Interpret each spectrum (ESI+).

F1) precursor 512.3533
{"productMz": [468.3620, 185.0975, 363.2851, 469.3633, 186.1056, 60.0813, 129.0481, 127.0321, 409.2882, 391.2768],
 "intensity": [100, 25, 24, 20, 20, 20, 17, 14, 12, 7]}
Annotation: Ion C27H50N3O4S+, likely [M]+ of C27H50N3O4S; structure open. Estimated probability 0.82. Observed at 436 s.
Chance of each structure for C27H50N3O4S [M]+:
0.17 CCCCCCCCCCCCCCCCC(Sc1ncc(CC(C(=O)O)[N+](C)(C)C)[nH]1)C(=O)O (in silico)
0.83 not listed
Peaks:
60.0813: C3H10N+
127.0321: C5H7N2S+
129.0481: C5H9N2S+
186.1056: C8H16N3S+
391.2768: C23H39N2OS+
409.2882: C23H41N2O2S+
468.3620: C26H50N3O2S+

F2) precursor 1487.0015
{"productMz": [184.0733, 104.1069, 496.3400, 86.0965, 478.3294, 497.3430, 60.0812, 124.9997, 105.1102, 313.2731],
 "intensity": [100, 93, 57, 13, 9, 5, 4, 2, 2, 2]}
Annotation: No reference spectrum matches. No confident formula. By mass alone: 104.1069 C5H14NO+, 86.0965 C5H12N+. Observed at 453 s.

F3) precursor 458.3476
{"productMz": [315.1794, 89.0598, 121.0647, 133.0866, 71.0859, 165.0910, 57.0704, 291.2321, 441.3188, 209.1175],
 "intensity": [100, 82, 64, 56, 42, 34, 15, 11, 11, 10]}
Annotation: Tentatively CCCCCCCCCc1ccc(OCCOCCOCCOCCOCCO)cc1 or a related isomer (C25H44O6, [M+NH4]+). Estimated probability 0.51. Observed at 498 s.
Chance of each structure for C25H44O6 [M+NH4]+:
0.28 CCCCCCC(C)(C)c1ccc(OCCOCCOCCOCCOCCO)cc1
0.14 CCCCCCCCCc1ccc(OCCOCCOCCOCCOCCO)cc1
0.58 not listed
Peaks:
57.0704: C4H9+
71.0859: C5H11+
121.0647: C8H9O+
165.0910: C10H13O2+
209.1175: C12H17O3+
315.1794: C16H27O6+

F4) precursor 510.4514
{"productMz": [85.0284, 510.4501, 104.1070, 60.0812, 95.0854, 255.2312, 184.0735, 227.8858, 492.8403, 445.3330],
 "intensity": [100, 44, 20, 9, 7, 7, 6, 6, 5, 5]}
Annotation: Ion formula probably C31H60NO4+. A better scan would help confirm this. Estimated probability 0.88. Observed at 540 s.
Peaks:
60.0812: C3H10N+
85.0284: C4H5O2+
95.0854: C7H11+
104.1070: C5H14NO+
255.2312: C16H31O2+
510.4501: C31H60NO4+ precursor

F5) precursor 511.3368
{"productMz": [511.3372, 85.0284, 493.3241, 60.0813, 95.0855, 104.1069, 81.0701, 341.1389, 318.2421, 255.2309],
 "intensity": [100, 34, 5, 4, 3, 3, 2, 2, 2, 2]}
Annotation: Ion formula probably C27H47N2O7+. Estimated probability 0.76. Observed at 542 s.
Peaks:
60.0813: C3H10N+
81.0701: C6H9+
85.0284: C4H5O2+
95.0855: C7H11+
104.1069: C5H14NO+
255.2309: C16H31O2+
318.2421: C20H32NO2+
511.3372: C27H47N2O7+ precursor

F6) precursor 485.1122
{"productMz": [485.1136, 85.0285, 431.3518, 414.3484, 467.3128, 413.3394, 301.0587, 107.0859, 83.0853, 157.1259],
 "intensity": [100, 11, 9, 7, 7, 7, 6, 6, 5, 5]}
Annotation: Ion formula probably C23H21F3N2NaO3S+. Another ion of the same compound would help confirm this. Estimated probability 0.88. Observed at 543 s.
Peaks:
83.0853: C6H11+
85.0285: C4H5O2+
485.1136: C23H21F3N2NaO3S+ precursor

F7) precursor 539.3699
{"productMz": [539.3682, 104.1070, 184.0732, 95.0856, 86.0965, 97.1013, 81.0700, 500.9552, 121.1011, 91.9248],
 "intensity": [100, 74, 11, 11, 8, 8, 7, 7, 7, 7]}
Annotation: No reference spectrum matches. No confident formula. By mass alone: 121.1011 C9H13+, 104.1070 C5H14NO+, 97.1013 C7H13+, 95.0856 C7H11+, 86.0965 C5H12N+, 81.0700 C6H9+. Observed at 553 s.

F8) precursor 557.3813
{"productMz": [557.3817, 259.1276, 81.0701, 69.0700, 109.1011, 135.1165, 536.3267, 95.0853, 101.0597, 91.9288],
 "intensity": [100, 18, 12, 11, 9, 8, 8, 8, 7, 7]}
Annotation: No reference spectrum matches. No confident formula. By mass alone: 135.1165 C10H15+, 109.1011 C8H13+, 101.0597 C5H9O2+, 95.0853 C7H11+, 81.0701 C6H9+, 69.0700 C5H9+. Observed at 570 s.

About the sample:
Organism: Homo sapiens
Acquired on: Q Exactive
Method: Luna 1.6 um C18 Polar
Extract: 80% ethanol
Material: serum (NIST SRM 1950)
Dose: dilution factor 1
Project: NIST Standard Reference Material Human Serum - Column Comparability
